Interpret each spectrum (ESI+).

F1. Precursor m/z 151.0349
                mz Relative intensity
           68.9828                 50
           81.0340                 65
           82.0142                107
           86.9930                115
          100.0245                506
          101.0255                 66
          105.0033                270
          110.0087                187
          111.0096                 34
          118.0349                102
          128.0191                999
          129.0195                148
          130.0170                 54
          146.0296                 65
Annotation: Probably not a sample metabolite as such: magnesium adduct ion, MgC5H7N2O2+. It comes off at 27 s.

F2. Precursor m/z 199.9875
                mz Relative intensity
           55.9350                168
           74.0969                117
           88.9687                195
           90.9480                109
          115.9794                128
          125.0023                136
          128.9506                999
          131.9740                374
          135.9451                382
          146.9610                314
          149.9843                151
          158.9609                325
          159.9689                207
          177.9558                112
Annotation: Likely inorganic or metal-containing ion. It comes off at 39 s.

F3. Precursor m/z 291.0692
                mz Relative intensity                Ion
           80.9482                 41
          159.0273                999       C5H4N4NaO+
          160.0307                 48
          161.0318                153
          164.9199                 65
          176.0653                130
          291.0688                 75        precursor
Annotation: [M+Na]+ of C10H12N4O5, probably Inosine, O=c1nc[nH]c2c1ncn2C1OC(CO)C(O)C1O. Class: Purine nucleosides. It comes off at 22 s.
Structure candidates for C10H12N4O5 [M+Na]+, most likely first: Inosine, O=c1nc[nH]c2c1ncn2C1OC(CO)C(O)C1O (0.81); Allopurinol riboside, OCC1OC(n2ncc3c(O)ncnc32)C(O)C1O (0.03); something else (0.16)

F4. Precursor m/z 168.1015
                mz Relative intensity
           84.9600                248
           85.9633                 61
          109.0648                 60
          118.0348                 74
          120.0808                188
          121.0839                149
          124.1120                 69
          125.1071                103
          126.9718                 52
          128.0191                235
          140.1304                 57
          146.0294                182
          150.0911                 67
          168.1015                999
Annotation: Best ion formula, uncertain: C9H14NO2+. It comes off at 35 s.

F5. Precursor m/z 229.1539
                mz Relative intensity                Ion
           60.0812                 47          C3H10N+
           70.0657                 95           C4H8N+
           84.9602                 71
           86.8945                 41
           92.9256                 40
          114.0663                 60
          121.0888                 38         C8H11N+•
          141.0001                121
          142.0859                 87 C7H12NO2+ (loss of C4H9NO)
          152.0702                144 C8H10NO2+ (loss of C3H11NO)
          167.0938                199       C9H13NO2+•
          217.7478                 37
          222.1284                 39
          229.1541                999        precursor
Annotation: Best ion formula, uncertain: C11H21N2O3+. A better scan would help confirm this. It comes off at 24 s.

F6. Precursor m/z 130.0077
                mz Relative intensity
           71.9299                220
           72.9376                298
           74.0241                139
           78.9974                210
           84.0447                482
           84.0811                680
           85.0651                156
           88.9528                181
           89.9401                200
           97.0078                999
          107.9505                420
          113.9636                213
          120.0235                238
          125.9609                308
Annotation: Unassigned. It comes off at 44 s.

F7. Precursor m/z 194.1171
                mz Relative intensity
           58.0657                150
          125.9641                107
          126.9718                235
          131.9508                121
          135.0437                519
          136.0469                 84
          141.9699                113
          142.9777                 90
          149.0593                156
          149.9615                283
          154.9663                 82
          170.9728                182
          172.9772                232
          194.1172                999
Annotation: The ion is C11H16NO2+. A better scan would help confirm this. It comes off at 28 s.

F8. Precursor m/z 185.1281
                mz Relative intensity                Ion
           55.9350                 40
           84.9601                 83
           98.0602                 58 C5H8NO+ (loss of C4H9NO)
          100.0758                 58 C5H10NO+ (loss of C4H7NO)
          105.9349                 40
          114.9562                 50
          116.9719                 38
          117.9797                 62
          125.1072                257 C7H13N2+ (loss of C2H4O2)
          126.0912                999 C7H12NO+ (loss of C2H5NO)
          127.0944                 82
          143.1176                142 C7H15N2O+ (loss of C2H2O)
          163.9398                 68
          185.1281                204        precursor
Annotation: [M+H]+ of C9H16N2O2; best candidate, uncertain: N-[3-(2-oxopyrrolidin-1-yl)propyl]acetamide, CC(=O)NCCCN1CCCC1=O. It comes off at 38 s.
Structure candidates for C9H16N2O2 [M+H]+, most likely first: N-[3-(2-oxopyrrolidin-1-yl)propyl]acetamide, CC(=O)NCCCN1CCCC1=O (0.51); something else (0.49)

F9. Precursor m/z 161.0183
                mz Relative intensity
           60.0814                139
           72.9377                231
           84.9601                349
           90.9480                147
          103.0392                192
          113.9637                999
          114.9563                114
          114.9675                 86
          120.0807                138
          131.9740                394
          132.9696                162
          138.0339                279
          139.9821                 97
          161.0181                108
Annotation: Likely inorganic or metal-containing ion. It comes off at 29 s.

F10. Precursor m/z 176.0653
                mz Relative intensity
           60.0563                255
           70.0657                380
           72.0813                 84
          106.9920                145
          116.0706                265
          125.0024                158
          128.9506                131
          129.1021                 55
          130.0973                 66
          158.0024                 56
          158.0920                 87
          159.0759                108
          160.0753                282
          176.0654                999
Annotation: No confident match or formula. It comes off at 22 s.

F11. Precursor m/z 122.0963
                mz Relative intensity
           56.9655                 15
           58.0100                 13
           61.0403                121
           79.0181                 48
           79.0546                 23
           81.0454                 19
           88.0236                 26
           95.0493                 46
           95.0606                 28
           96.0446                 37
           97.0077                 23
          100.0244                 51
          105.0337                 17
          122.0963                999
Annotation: Best ion formula, uncertain: C8H12N+. A better scan would help confirm this. It comes off at 27 s.

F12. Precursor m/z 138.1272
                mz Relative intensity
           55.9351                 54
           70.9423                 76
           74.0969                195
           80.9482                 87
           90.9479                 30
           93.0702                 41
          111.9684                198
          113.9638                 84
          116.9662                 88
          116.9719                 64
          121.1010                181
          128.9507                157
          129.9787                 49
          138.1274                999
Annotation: The ion is C9H16N+. It comes off at 31 s.

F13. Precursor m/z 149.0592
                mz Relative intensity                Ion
           79.0546                421 C6H7+ (loss of C3H2O2)
           93.0701                 89 C7H9+ (loss of C2O2)
          100.0245                156
          103.0543                999 C8H7+ (loss of CH2O2)
          104.0576                105
          105.0034                 53
          107.0492                525 C7H7O+ (loss of C2H2O)
          107.9505                 57
          108.0524                 50
          110.0087                 60
          121.0647                 56 C8H9O+ (loss of CO)
          128.0191                327
          130.9663                 82
          131.0489                 94 C9H7O+ (loss of H2O)
Annotation: Likely formula C9H8O2 ([M+H]+, ion C9H9O2+). It comes off at 30 s.
Structure candidates, most likely first: O=C(O)CC(O)c1ccccc1 as [M+H-H2O]+ (0.16); 3-Isochromanone, O=C1Cc2ccccc2CO1 as [M+H]+ (0.03); something else (0.81)

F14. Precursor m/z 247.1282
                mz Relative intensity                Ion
           55.0549                 44            C4H7+
           72.0813                999 C4H10N+ valine immonium
           73.0845                 38
           84.0447                439          C4H6NO+
          118.0862                709        C5H12NO2+
          119.0895                 40
          124.0868                165
          130.0495                197         C5H8NO3+
          156.1013                 51 C8H14NO2+ (loss of C2H5NO3)
          184.0963                215 C9H14NO3+ (loss of CH5NO2)
          185.1001                 47
          224.9266                 34
          230.1018                158 C10H16NO5+ (loss of NH3)
          247.1279                149        precursor
Annotation: [M+H]+ of C10H18N2O5, probably gamma-glutamylvaline, CC(C)C(NC(=O)CCC(N)C(=O)O)C(=O)O. It comes off at 28 s.
Structure candidates for C10H18N2O5 [M+H]+, most likely first: gamma-glutamylvaline, CC(C)C(NC(=O)CCC(N)C(=O)O)C(=O)O (0.70); 2-amino-5-[[(1S)-1-carboxybutyl]amino]-5-oxopentanoic acid, CCCC(NC(=O)CCC(N)C(=O)O)C(=O)O (0.04); something else (0.26)

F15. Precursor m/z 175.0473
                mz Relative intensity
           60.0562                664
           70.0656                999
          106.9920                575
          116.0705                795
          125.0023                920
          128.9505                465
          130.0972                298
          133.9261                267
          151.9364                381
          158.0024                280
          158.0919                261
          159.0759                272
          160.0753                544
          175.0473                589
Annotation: Best ion formula, uncertain: C7H8N2NaO2+. Another ion of the same compound would help confirm this. Some main peaks are unassigned, so the spectrum may be mixed. It comes off at 23 s.

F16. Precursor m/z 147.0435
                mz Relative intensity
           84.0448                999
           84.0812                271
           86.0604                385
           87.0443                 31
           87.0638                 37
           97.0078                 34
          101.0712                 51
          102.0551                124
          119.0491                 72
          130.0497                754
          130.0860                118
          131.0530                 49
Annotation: Low-mass fragments fit 86.0604 C4H8NO+, 84.0812 C5H10N+, 84.0448 C4H6NO+. It comes off at 22 s.

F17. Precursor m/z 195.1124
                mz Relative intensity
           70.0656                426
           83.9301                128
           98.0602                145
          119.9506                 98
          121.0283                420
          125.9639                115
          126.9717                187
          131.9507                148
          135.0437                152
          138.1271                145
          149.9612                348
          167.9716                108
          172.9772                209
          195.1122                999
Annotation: Best ion formula, uncertain: C10H15N2O2+. It comes off at 48 s.

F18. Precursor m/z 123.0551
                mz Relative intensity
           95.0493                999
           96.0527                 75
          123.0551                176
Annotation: The ion is C6H7N2O+. It comes off at 20 s.

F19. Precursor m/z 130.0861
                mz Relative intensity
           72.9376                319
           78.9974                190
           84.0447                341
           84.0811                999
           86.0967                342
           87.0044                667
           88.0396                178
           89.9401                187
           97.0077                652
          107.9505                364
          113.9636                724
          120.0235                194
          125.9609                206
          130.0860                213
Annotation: Likely formula C6H11NO2 ([M+H]+, ion C6H12NO2+). Some main peaks are unassigned, so the spectrum may be mixed. It comes off at 40 s.

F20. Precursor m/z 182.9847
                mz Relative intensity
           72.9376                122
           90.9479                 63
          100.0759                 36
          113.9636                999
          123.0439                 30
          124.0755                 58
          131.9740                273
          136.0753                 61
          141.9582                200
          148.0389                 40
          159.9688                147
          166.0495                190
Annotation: Likely inorganic or metal-containing ion. It comes off at 25 s.

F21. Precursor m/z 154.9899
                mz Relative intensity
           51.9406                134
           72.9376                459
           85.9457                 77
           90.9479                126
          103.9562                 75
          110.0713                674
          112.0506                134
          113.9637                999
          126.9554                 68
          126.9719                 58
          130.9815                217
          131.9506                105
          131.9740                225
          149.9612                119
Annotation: Likely inorganic or metal-containing ion. It comes off at 28 s.

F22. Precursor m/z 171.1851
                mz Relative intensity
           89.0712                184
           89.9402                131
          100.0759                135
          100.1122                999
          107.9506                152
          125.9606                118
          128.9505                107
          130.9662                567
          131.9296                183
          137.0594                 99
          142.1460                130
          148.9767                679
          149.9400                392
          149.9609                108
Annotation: Likely formula C10H22N2 ([M+H]+, ion C10H23N2+). Some main peaks are unassigned, so the spectrum may be mixed. It comes off at 33 s.

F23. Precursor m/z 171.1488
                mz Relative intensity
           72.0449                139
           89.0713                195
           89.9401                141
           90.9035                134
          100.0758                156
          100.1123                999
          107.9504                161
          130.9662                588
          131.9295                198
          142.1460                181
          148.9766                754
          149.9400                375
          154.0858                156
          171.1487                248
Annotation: Likely formula C9H18N2O ([M+H]+, ion C9H19N2O+). Some main peaks are unassigned, so the spectrum may be mixed. It comes off at 34 s.

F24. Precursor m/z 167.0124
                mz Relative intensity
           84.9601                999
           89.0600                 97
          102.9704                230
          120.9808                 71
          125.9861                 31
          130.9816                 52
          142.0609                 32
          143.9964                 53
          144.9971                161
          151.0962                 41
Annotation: Likely inorganic or metal-containing ion. It comes off at 24 s.

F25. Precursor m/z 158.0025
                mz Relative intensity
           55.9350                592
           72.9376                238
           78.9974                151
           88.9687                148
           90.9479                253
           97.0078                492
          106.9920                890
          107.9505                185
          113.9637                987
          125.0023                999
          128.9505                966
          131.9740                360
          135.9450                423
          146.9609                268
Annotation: Likely inorganic or metal-containing ion. A better scan would help confirm this. It comes off at 33 s.

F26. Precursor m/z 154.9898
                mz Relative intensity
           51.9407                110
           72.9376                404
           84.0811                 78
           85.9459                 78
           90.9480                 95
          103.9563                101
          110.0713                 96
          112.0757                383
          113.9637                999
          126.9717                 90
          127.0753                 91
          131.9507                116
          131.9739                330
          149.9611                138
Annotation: Likely inorganic or metal-containing ion. It comes off at 50 s.

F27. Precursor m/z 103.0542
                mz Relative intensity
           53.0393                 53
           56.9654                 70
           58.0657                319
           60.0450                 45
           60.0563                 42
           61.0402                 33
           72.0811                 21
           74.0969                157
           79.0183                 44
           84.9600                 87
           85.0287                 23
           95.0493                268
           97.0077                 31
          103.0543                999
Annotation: Best ion formula, uncertain: C8H7+. The call may need more than this one scan. It comes off at 31 s.

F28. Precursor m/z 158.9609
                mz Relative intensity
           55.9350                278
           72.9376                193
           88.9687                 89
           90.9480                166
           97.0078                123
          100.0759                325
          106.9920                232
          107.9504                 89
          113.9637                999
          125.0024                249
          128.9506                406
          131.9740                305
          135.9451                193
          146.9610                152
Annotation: Likely inorganic or metal-containing ion. It comes off at 32 s.

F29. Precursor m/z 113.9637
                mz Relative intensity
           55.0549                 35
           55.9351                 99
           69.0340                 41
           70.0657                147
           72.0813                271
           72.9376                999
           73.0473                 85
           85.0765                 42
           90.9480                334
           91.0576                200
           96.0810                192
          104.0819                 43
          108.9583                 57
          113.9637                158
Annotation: Probably not a sample metabolite as such: iron adduct ion, FeC2H4NO+. A better scan would help confirm this. It comes off at 35 s.

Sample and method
Species: Homo sapiens
Acquired on: Q Exactive
Study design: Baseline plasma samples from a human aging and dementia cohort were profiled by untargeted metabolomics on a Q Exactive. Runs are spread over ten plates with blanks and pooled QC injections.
Run details: material: blood plasma
Data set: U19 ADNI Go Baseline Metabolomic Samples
Tags: plasma
